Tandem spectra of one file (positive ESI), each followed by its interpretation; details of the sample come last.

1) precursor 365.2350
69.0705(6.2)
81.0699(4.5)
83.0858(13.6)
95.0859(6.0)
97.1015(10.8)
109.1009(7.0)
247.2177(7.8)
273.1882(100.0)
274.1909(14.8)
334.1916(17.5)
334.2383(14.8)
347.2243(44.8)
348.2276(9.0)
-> Mass differences fit H2O to 347.2243. Small ions: 109.1009 C8H13+, 97.1015 C7H13+, 95.0859 C7H11+, 83.0858 C6H11+. Candidate ion formulas, none certain: C18H37O5S+ (61% of fragment height). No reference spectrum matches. Elutes at 578 s.

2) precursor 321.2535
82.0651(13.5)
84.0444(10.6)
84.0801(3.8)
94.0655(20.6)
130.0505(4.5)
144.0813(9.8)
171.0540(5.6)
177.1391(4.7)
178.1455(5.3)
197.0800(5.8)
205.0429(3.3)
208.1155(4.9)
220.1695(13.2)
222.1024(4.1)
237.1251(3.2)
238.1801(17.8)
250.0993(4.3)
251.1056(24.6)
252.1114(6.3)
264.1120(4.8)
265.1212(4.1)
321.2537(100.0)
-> Best ion formula, uncertain: C19H33N2O2+. Confidence 0.53. Elutes at 587 s.
Peaks: 82.0651 C5H8N+ | 84.0444 C4H6NO+ | 84.0801 C5H10N+ | 94.0655 C6H8N+ | 144.0813 C10H10N+ | 177.1391 C11H17N2+ | 178.1455 C11H18N2+• | 220.1695 C14H22NO+ | 238.1801 C14H24NO2+ (C5H9N lost) | 321.2537 C19H33N2O2+ precursor

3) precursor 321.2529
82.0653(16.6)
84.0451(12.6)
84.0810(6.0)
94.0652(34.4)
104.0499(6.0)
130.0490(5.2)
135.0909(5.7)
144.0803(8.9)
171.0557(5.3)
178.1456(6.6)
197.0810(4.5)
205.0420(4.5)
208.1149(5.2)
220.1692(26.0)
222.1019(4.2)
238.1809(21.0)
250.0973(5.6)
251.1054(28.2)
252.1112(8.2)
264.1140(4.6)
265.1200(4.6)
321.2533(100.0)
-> Best ion formula, uncertain: C19H33N2O2+. Confidence 0.53. Elutes at 587 s.
Peaks: 82.0653 C5H8N+ | 84.0451 C4H6NO+ | 84.0810 C5H10N+ | 94.0652 C6H8N+ | 104.0499 C7H6N+ | 135.0909 C8H11N2+ | 144.0803 C10H10N+ | 178.1456 C11H18N2+• | 220.1692 C14H22NO+ | 238.1809 C14H24NO2+ (C5H9N lost) | 321.2533 C19H33N2O2+ precursor

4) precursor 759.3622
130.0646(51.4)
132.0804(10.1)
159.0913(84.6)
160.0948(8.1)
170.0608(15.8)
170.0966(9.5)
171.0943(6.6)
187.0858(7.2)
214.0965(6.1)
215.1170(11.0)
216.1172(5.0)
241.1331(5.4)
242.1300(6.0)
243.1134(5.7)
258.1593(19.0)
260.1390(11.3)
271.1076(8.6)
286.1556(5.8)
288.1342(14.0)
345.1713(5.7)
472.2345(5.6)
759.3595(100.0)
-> Small ions: 170.0966 C12H12N+, 159.0913 C10H11N2+, 132.0804 C9H10N+, 130.0646 C9H8N+. Possible markers: 159.0913 (tryptophan immonium), 130.0646 (indole methylene). Formula: undetermined. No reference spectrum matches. Elutes at 591 s.

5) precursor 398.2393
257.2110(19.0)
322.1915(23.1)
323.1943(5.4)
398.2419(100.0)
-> Best ion formula, uncertain: C21H33N3NaO3+. Another ion of the same compound would help confirm this. Elutes at 595 s.

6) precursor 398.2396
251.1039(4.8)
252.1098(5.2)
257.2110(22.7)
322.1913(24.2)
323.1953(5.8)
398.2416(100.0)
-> Ion C21H33N3NaO3+, likely [M+Na]+ of C21H33N3O3; structure open. Another ion of the same compound would help confirm this. Confidence 0.72. Elutes at 596 s.
Peaks: 251.1039 C15H16NaO2+ | 252.1098 C13H15N3NaO+ | 257.2110 C15H29O3+ | 398.2416 C21H33N3NaO3+ precursor

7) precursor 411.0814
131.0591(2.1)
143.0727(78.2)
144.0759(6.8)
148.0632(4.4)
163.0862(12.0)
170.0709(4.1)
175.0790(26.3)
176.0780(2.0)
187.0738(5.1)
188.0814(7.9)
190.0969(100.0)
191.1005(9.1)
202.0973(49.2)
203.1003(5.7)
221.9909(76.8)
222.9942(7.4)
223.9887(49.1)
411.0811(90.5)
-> Best ion formula, uncertain: C20H20BrN4O+. Confidence 0.66. Elutes at 597 s.
Peaks: 143.0727 C10H9N+• | 163.0862 C9H11N2O+ | 170.0709 C10H8N3+ | 188.0814 C10H10N3O+ | 190.0969 C10H12N3O+ | 202.0973 C11H12N3O+ | 221.9909 C10H9BrN+ | 411.0811 C20H20BrN4O+ precursor

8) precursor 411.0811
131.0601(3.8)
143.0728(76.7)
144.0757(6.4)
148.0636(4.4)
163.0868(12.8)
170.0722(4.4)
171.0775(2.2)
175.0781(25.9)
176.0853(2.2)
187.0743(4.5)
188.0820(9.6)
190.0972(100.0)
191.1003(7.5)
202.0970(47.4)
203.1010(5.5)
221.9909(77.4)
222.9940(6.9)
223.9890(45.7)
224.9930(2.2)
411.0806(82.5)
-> Best ion formula, uncertain: C20H20BrN4O+. Confidence 0.66. Elutes at 598 s.
Peaks: 143.0728 C10H9N+• | 163.0868 C9H11N2O+ | 188.0820 C10H10N3O+ | 190.0972 C10H12N3O+ | 202.0970 C11H12N3O+ | 221.9909 C10H9BrN+ | 411.0806 C20H20BrN4O+ precursor

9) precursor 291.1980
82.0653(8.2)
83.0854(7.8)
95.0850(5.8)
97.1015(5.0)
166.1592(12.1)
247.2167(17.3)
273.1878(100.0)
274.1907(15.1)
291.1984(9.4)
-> Ion C15H31O3S+, likely [M+H]+ of C15H30O3S; structure open. Confidence 0.75. Elutes at 599 s.
Peaks: 83.0854 C6H11+ | 95.0850 C7H11+ | 97.1015 C7H13+ | 273.1878 C15H29O2S+ (H2O lost) | 291.1984 C15H31O3S+ precursor

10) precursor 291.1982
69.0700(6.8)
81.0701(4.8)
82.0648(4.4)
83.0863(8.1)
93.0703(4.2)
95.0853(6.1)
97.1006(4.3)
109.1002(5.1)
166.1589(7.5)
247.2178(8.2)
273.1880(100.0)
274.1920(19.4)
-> Ion C15H31O3S+, likely [M+H]+ of C15H30O3S; structure open. Confidence 0.74. Elutes at 601 s.
Peaks: 69.0700 C5H9+ | 81.0701 C6H9+ | 83.0863 C6H11+ | 93.0703 C7H9+ | 95.0853 C7H11+ | 97.1006 C7H13+ | 109.1002 C8H13+ | 273.1880 C15H29O2S+ (H2O lost)

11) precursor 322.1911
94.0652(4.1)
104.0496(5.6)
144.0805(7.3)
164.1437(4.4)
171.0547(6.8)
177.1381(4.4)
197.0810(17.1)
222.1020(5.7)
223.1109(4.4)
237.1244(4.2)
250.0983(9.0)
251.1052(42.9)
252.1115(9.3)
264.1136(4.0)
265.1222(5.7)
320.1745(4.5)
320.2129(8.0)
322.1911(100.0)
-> Best ion formula, uncertain: C20H24N3O+. Confidence 0.81. Elutes at 601 s.
Peaks: 94.0652 C6H8N+ | 104.0496 C7H6N+ | 144.0805 C10H10N+ | 164.1437 C11H18N+ | 171.0547 C10H7N2O+ | 177.1381 C11H17N2+ | 222.1020 C14H12N3+ | 223.1109 C16H15O+ (C4H9N3 lost) | 250.0983 C15H12N3O+ (C5H12 lost) | 251.1052 C15H13N3O+• | 264.1136 C16H14N3O+ (C4H10 lost) | 322.1911 C20H24N3O+ precursor

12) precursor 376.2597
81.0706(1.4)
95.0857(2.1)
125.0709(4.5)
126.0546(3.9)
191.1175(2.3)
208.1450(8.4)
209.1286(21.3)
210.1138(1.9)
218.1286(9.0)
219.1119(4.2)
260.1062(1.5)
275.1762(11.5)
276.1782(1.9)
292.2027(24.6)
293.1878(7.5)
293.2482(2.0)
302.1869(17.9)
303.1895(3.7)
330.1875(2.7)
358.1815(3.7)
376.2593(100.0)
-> Likely CC(C)(C)C(=O)Nc1cc(NC(=O)C(C)(C)C)cc(NC(=O)C(C)(C)C)c1 (C21H33N3O3, [M+H]+). Class: Benzene and substituted derivatives. Confidence 0.70. Elutes at 602 s.
Peaks: 81.0706 C6H9+ | 95.0857 C7H11+ | 125.0709 C6H9N2O+ | 126.0546 C6H8NO2+ | 191.1175 C11H15N2O+ | 208.1450 C11H18N3O+ | 209.1286 C11H17N2O2+ | 218.1286 C12H16N3O+ | 219.1119 C12H15N2O2+ | 275.1762 C16H23N2O2+ (piece *c1cc(NC(=O)C(C)(C)C)cc(NC(=O)C(C)(C)C)c1) | 292.2027 C16H26N3O2+ (piece *Nc1cc(NC(=O)C(C)(C)C)cc(NC(=O)C(C)(C)C)c1) | 293.1878 C19H23N3+• | 293.2482 C19H33O2+ (C2HN3O lost) | 302.1869 C17H24N3O2+ (C4H10O lost) | 376.2593 C21H34N3O3+ precursor
Chance of each structure for C21H33N3O3 [M+H]+: CC(C)(C)C(=O)Nc1cc(NC(=O)C(C)(C)C)cc(NC(=O)C(C)(C)C)c1 (0.70) | none of these (0.30)

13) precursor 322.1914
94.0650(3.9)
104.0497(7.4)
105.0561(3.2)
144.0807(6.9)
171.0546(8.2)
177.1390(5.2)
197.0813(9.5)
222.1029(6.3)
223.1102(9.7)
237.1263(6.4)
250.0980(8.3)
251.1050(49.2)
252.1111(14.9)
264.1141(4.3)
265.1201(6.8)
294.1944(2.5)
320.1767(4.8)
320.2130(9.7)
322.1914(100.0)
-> Best ion formula, uncertain: C20H24N3O+. Confidence 0.81. Elutes at 602 s.
Peaks: 94.0650 C6H8N+ | 104.0497 C7H6N+ | 144.0807 C10H10N+ | 171.0546 C10H7N2O+ | 177.1390 C11H17N2+ | 222.1029 C14H12N3+ | 223.1102 C14H13N3+• | 250.0980 C15H12N3O+ (C5H12 lost) | 251.1050 C15H13N3O+• | 265.1201 C16H15N3O+• | 322.1914 C20H24N3O+ precursor

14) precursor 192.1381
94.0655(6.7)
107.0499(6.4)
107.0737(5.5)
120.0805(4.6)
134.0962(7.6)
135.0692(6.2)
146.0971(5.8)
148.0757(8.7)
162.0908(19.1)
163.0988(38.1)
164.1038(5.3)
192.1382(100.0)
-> Ion C12H18NO+, likely [M+H]+ of C12H17NO; structure open. Confidence 0.86. Elutes at 602 s.
Peaks: 94.0655 C6H8N+ (C6H10O lost) | 107.0499 C7H7O+ (C5H11N lost) | 107.0737 C7H9N+• | 120.0805 C8H10N+ (C4H8O lost) | 134.0962 C9H12N+ (C3H6O lost) | 146.0971 C10H12N+ (C2H6O lost) | 148.0757 C9H10NO+ (C3H8 lost) | 162.0908 C10H12NO+ (C2H6 lost) | 163.0988 C10H13NO+• | 192.1382 C12H18NO+ precursor
Chance of each structure for C12H17NO [M+H]+: 4-(diethylamino)-2-methylbenzaldehyde, CCN(CC)c1ccc(C=O)c(C)c1 (0.18) | none of these (0.82)

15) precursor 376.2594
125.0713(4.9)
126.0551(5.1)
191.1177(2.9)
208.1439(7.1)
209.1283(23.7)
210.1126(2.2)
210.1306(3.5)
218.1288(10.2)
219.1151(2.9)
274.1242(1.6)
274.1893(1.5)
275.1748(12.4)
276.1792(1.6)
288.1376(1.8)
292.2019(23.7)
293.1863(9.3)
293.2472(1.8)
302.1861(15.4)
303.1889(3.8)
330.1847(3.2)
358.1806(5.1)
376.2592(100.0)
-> Likely CC(C)(C)C(=O)Nc1cc(NC(=O)C(C)(C)C)cc(NC(=O)C(C)(C)C)c1 (C21H33N3O3, [M+H]+). Class: Benzene and substituted derivatives. Confidence 0.70. Elutes at 603 s.
Peaks: 125.0713 C6H9N2O+ | 126.0551 C6H8NO2+ | 191.1177 C11H15N2O+ | 208.1439 C11H18N3O+ | 209.1283 C11H17N2O2+ | 210.1126 C11H16NO3+ | 218.1288 C12H16N3O+ | 275.1748 C16H23N2O2+ (piece *c1cc(NC(=O)C(C)(C)C)cc(NC(=O)C(C)(C)C)c1) | 292.2019 C16H26N3O2+ (piece *Nc1cc(NC(=O)C(C)(C)C)cc(NC(=O)C(C)(C)C)c1) | 293.1863 C16H25N2O3+ (C5H9N lost) | 293.2472 C19H33O2+ (C2HN3O lost) | 302.1861 C17H24N3O2+ (C4H10O lost) | 376.2592 C21H34N3O3+ precursor
Chance of each structure for C21H33N3O3 [M+H]+: CC(C)(C)C(=O)Nc1cc(NC(=O)C(C)(C)C)cc(NC(=O)C(C)(C)C)c1 (0.70) | none of these (0.30)

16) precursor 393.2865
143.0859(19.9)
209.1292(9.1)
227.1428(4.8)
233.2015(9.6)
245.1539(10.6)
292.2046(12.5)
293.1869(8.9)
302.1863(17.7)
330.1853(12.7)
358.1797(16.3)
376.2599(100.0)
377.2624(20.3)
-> [M+NH4]+ of C21H33N3O3; best candidate, uncertain: CC(C)(C)C(=O)Nc1cc(NC(=O)C(C)(C)C)cc(NC(=O)C(C)(C)C)c1. Class: Benzene and substituted derivatives. Confidence 0.63. Elutes at 604 s.
Peaks: 143.0859 C11H11+ | 209.1292 C11H17N2O2+ | 233.2015 C15H25N2+ | 245.1539 C16H21O2+ | 376.2599 C21H34N3O3+ (NH3 lost)
Chance of each structure for C21H33N3O3 [M+NH4]+: CC(C)(C)C(=O)Nc1cc(NC(=O)C(C)(C)C)cc(NC(=O)C(C)(C)C)c1 (0.63) | N-[3,5-bis(2-methylbutanoylamino)phenyl]-2-methylbutanamide, CCC(C)C(=O)Nc1cc(NC(=O)C(C)CC)cc(NC(=O)C(C)CC)c1 (0.05) | none of these (0.32)

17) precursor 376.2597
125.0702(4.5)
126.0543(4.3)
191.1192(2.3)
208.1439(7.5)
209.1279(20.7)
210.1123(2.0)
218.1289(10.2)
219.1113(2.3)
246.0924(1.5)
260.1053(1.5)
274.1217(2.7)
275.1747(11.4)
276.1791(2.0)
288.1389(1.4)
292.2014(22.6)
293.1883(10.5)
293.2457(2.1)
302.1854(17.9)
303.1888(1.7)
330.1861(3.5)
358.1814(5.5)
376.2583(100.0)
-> [M+H]+ of C21H33N3O3; best candidate, uncertain: CC(C)(C)C(=O)Nc1cc(NC(=O)C(C)(C)C)cc(NC(=O)C(C)(C)C)c1. Class: Benzene and substituted derivatives. Confidence 0.70. Elutes at 605 s.
Peaks: 125.0702 C6H9N2O+ | 126.0543 C6H8NO2+ | 208.1439 C11H18N3O+ | 209.1279 C11H17N2O2+ | 210.1123 C11H16NO3+ | 218.1289 C12H16N3O+ | 275.1747 C16H23N2O2+ | 292.2014 C16H26N3O2+ (C5H8O lost) | 293.1883 C19H23N3+• | 302.1854 C17H24N3O2+ (C4H10O lost) | 376.2583 C21H34N3O3+ precursor
Chance of each structure for C21H33N3O3 [M+H]+: CC(C)(C)C(=O)Nc1cc(NC(=O)C(C)(C)C)cc(NC(=O)C(C)(C)C)c1 (0.70) | none of these (0.30)

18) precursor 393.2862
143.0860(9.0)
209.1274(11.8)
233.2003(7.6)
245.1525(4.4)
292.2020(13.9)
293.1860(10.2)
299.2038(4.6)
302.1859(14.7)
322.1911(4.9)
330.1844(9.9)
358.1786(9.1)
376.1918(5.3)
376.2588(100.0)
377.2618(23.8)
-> [M+NH4]+ of C21H33N3O3; best candidate, uncertain: CC(C)(C)C(=O)Nc1cc(NC(=O)C(C)(C)C)cc(NC(=O)C(C)(C)C)c1. Class: Benzene and substituted derivatives. Confidence 0.64. Elutes at 606 s.
Peaks: 143.0860 C11H11+ | 209.1274 C11H17N2O2+ | 233.2003 C15H25N2+ | 292.2020 C16H26N3O2+ | 293.1860 C16H25N2O3+ | 376.2588 C21H34N3O3+ (NH3 lost)
Chance of each structure for C21H33N3O3 [M+NH4]+: CC(C)(C)C(=O)Nc1cc(NC(=O)C(C)(C)C)cc(NC(=O)C(C)(C)C)c1 (0.64) | N-[3,5-bis(2-methylbutanoylamino)phenyl]-2-methylbutanamide, CCC(C)C(=O)Nc1cc(NC(=O)C(C)CC)cc(NC(=O)C(C)CC)c1 (0.05) | none of these (0.31)

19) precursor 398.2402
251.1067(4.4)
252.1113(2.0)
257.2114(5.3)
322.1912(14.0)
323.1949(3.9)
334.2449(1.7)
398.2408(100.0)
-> Composition C21H33N3NaO3+; not identified further. Another ion of the same compound would help confirm this. Elutes at 607 s.

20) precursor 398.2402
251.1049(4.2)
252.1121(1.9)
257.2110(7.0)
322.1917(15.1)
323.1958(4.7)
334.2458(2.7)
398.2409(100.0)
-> Composition C21H33N3NaO3+; not identified further. Another ion of the same compound would help confirm this. Elutes at 609 s.

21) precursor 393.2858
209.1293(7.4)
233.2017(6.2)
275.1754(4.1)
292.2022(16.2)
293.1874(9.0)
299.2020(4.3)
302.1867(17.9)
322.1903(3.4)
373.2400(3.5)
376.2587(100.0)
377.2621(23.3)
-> [M+NH4]+ of C21H33N3O3; best candidate, uncertain: CC(C)(C)C(=O)Nc1cc(NC(=O)C(C)(C)C)cc(NC(=O)C(C)(C)C)c1. Class: Benzene and substituted derivatives. Confidence 0.66. Elutes at 610 s.
Peaks: 233.2017 C15H25N2+ | 275.1754 C16H23N2O2+ | 292.2022 C16H26N3O2+ | 302.1867 C19H26O3+• | 376.2587 C21H34N3O3+ (NH3 lost)
Chance of each structure for C21H33N3O3 [M+NH4]+: CC(C)(C)C(=O)Nc1cc(NC(=O)C(C)(C)C)cc(NC(=O)C(C)(C)C)c1 (0.66) | N-[3,5-bis(2-methylbutanoylamino)phenyl]-2-methylbutanamide, CCC(C)C(=O)Nc1cc(NC(=O)C(C)CC)cc(NC(=O)C(C)CC)c1 (0.05) | none of these (0.29)

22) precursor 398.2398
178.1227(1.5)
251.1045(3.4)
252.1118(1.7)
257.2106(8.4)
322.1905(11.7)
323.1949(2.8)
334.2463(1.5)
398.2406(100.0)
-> Best ion formula, uncertain: C21H33N3NaO3+. Another ion of the same compound would help confirm this. Elutes at 610 s.

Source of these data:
Species: Pseudoalteromonas
Instrument: impact II
Study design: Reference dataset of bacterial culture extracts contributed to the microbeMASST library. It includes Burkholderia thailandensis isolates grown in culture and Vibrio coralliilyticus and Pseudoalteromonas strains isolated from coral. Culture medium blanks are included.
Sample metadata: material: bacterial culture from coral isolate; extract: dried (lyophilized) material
Keywords: microbeMAAST, Burkholderia, Virbrio
MassIVE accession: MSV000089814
